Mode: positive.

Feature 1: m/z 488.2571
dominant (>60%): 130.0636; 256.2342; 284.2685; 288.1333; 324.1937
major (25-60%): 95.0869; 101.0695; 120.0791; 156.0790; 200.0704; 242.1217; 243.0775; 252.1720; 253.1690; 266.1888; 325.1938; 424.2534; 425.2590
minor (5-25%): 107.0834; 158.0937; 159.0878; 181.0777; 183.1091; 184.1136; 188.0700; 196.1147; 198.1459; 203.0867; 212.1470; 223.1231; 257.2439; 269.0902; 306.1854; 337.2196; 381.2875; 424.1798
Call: Fragments with one fitting formula: 101.0695 C4H9N2O+, 95.0869 C7H11+. Tentative formulas, best first: C26H38N3O4S+, score 0.10. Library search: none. Observed at 5.1 min.

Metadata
Source given for the study: environmental samples
Instrument: maXis
Preparation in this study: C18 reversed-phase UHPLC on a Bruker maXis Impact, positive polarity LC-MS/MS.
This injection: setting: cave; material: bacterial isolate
Project: Cave Bacteria Metabolic Profiling
Tags: Cave Bacteria
